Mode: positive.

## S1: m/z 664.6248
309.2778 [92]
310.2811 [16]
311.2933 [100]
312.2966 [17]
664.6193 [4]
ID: Best ion formula, uncertain: C42H82NO4+. A better scan would help confirm this. (p = 0.74). Observed at 13.5 min.

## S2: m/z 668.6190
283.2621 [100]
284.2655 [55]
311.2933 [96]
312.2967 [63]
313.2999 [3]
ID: Best ion formula, uncertain: C41H82NO5+. Observed at 13.5 min.

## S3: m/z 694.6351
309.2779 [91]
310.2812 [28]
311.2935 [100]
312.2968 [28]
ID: Main product ions: 311.2935 C20H39O2+, 309.2779 C20H37O2+. Best ion formula, uncertain: C43H84NO5+. (p = 0.59). Observed at 13.5 min.
Possible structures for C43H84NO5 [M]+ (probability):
  0.48 CCCCCCCCC=CCCCCCCCC(=O)OCC[N+](C)(CCO)CCOC(=O)CCCCCCCCCCCCCCCCC
  0.52 other

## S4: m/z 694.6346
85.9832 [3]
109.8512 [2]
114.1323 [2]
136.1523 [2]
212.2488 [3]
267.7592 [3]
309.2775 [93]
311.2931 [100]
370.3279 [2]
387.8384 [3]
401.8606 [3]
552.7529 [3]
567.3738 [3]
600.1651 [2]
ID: Fragments: 311.2931 C20H39O2+, 309.2775 C20H37O2+. Best ion formula, uncertain: C43H84NO5+. Observed at 13.7 min.

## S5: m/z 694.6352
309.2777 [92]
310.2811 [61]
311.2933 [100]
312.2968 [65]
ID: Main product ions: 311.2933 C20H39O2+, 309.2777 C20H37O2+. Best ion formula, uncertain: C43H84NO5+. (p = 0.59). Observed at 13.5 min.
Possible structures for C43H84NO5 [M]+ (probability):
  0.48 CCCCCCCCC=CCCCCCCCC(=O)OCC[N+](C)(CCO)CCOC(=O)CCCCCCCCCCCCCCCCC
  0.52 other

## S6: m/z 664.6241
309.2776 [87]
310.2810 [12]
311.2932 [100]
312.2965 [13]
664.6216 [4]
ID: Best ion formula, uncertain: C42H82NO4+. A better scan would help confirm this. (p = 0.75). Observed at 13.7 min.

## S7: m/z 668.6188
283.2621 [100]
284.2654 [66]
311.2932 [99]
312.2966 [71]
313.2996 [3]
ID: Assigned ions: 311.2932 C20H39O2+, 283.2621 C18H35O2+. Best ion formula, uncertain: C41H82NO5+. Observed at 13.9 min.

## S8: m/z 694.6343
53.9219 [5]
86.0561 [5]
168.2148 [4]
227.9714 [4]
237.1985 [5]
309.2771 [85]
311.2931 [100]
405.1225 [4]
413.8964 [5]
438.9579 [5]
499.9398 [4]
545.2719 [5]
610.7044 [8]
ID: Assigned ions: 311.2931 C20H39O2+, 309.2771 C20H37O2+. Ion C43H84NO5+, likely [M+NH4]+ of C43H80O5; structure open. Class: Glycerolipids. (p = 0.81). Observed at 13.8 min.

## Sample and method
Source given for the study: environmental samples
Mass spectrometer: LTQ Orbitrap Elite
Setting: river water (Tijuana River)
Site: Tijuana River
Material: seawater or river water
Method: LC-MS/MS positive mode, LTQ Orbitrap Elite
Extract: PPL solid-phase extraction
Latitude and longitude as deposited: 32.55 N, 117.08 W
Title: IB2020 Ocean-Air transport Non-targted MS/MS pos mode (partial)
